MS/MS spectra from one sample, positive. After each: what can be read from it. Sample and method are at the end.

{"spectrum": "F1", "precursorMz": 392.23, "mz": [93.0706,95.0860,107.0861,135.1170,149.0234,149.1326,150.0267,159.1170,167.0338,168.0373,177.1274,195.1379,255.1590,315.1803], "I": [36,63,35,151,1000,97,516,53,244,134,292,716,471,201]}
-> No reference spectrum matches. No formula scored well. Small ions: 159.1170 C12H15+, 149.1326 C11H17+, 135.1170 C10H15+, 95.0860 C7H11+. Retention 5.2 min.

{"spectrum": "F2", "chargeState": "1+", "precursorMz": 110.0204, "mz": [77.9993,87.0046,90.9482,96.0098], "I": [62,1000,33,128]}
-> Likely magnesium adduct ion: MgC2H4N3O+. (p = 0.92). Retention 5.2 min.

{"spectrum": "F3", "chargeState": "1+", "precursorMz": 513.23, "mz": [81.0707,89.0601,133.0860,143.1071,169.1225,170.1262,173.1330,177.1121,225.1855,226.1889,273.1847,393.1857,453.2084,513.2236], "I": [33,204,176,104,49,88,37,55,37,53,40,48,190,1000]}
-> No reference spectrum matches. No formula scored well. Small ions: 173.1330 C13H17+, 169.1225 C10H17O2+, 143.1071 C8H15O2+, 89.0601 C4H9O2+. Possible markers: 89.0601 (polyethylene glycol unit). Retention 5.3 min.

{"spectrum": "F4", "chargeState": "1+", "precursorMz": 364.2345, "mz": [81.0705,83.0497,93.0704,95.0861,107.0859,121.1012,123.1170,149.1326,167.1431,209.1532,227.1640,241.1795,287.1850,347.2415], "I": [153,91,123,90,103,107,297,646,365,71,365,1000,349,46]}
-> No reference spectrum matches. No formula scored well. Small ions: 167.1431 C11H19O+, 149.1326 C11H17+, 123.1170 C9H15+, 121.1012 C9H13+, 107.0859 C8H11+, 95.0861 C7H11+, 93.0704 C7H9+, 83.0497 C5H7O+, 81.0705 C6H9+. Retention 5.3 min.

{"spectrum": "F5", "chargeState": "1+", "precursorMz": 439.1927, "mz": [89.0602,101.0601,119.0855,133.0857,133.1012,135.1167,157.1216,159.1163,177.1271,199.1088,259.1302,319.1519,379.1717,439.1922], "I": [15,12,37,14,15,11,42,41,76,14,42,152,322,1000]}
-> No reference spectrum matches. No formula scored well. Small ions: 159.1163 C12H15+, 119.0855 C9H11+. Retention 5.3 min.

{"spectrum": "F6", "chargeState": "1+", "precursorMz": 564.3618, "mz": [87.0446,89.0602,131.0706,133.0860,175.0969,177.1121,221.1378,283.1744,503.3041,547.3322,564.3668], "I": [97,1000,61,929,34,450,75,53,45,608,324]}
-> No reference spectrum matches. No formula scored well. Small ions: 131.0706 C6H11O3+, 89.0602 C4H9O2+, 87.0446 C4H7O2+. Possible markers: 89.0602 (polyethylene glycol unit). Retention 5.2 min.

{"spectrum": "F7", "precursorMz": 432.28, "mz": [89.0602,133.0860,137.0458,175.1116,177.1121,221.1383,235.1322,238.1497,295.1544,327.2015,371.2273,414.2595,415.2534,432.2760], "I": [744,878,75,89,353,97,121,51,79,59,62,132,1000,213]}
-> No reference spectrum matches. No formula scored well. Small ions: 137.0458 C5H5N4O+, 89.0602 C4H9O2+. Possible markers: 89.0602 (polyethylene glycol unit). Retention 5.3 min.

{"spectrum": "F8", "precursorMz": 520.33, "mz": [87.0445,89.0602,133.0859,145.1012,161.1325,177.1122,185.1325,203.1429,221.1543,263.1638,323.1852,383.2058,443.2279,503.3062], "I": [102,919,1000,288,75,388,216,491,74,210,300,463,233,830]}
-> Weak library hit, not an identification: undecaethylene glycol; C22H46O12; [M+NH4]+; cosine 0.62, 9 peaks. No formula scored well. Small ions: 161.1325 C12H17+, 145.1012 C11H13+, 89.0602 C4H9O2+, 87.0445 C4H7O2+. Possible markers: 89.0602 (polyethylene glycol unit). Retention 5.4 min.

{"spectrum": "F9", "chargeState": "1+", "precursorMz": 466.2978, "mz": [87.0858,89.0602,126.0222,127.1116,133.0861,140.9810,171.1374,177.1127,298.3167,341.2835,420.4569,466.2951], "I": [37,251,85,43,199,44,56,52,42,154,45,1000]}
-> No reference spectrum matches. No formula scored well. Small ions: 127.1116 C8H15O+, 89.0602 C4H9O2+. Possible markers: 89.0602 (polyethylene glycol unit). Retention 5.3 min.

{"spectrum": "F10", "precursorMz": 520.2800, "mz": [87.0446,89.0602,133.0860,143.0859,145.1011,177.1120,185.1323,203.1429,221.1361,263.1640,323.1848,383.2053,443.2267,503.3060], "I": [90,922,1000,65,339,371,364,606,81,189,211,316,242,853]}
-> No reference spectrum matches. No formula scored well. Small ions: 145.1011 C11H13+, 143.0859 C11H11+, 89.0602 C4H9O2+, 87.0446 C4H7O2+. Possible markers: 89.0602 (polyethylene glycol unit). Retention 5.3 min.

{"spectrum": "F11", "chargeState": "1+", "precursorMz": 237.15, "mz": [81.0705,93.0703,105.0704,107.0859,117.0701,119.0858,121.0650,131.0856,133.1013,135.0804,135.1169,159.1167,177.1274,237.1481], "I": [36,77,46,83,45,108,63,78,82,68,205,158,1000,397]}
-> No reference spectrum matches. No formula scored well. Small ions: 159.1167 C12H15+, 135.1169 C10H15+, 135.0804 C9H11O+, 131.0856 C10H11+, 121.0650 C8H9O+, 119.0858 C9H11+, 107.0859 C8H11+, 93.0703 C7H9+. Retention 5.3 min.

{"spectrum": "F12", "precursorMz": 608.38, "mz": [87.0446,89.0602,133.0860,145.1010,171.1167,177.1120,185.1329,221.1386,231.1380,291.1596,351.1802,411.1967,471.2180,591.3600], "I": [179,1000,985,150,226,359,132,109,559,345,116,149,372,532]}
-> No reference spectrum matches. No formula scored well. Small ions: 171.1167 C13H15+, 145.1010 C11H13+, 89.0602 C4H9O2+, 87.0446 C4H7O2+. Possible markers: 89.0602 (polyethylene glycol unit). Retention 5.3 min.

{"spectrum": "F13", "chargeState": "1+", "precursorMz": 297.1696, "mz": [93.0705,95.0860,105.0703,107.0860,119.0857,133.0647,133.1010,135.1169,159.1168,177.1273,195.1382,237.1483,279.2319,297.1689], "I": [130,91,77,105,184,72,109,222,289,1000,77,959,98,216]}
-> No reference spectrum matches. No formula scored well. Small ions: 159.1168 C12H15+, 135.1169 C10H15+, 119.0857 C9H11+, 107.0860 C8H11+, 105.0703 C8H9+, 95.0860 C7H11+, 93.0705 C7H9+. Retention 5.3 min.

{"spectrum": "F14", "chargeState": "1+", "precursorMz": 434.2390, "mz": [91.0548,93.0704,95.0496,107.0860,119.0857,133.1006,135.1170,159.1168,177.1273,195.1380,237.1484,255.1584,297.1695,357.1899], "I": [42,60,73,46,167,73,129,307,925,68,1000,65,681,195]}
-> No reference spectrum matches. No formula scored well. Small ions: 159.1168 C12H15+, 135.1170 C10H15+, 119.0857 C9H11+, 95.0496 C6H7O+, 93.0704 C7H9+. Retention 5.3 min.

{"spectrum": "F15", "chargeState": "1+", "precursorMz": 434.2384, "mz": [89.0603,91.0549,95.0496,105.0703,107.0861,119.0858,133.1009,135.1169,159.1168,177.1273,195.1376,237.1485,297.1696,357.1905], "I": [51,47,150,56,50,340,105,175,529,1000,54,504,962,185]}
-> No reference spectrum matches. No formula scored well. Small ions: 159.1168 C12H15+, 135.1169 C10H15+, 119.0858 C9H11+, 107.0861 C8H11+, 105.0703 C8H9+, 95.0496 C6H7O+, 89.0603 C4H9O2+. Retention 5.2 min.

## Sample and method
Sample origin: Homo sapiens
Mass spectrometer: Q Exactive
Study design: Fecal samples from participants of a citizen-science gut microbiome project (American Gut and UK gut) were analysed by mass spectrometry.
Material: feces
Method: Q Exactive
Project: AMG SeedGrant
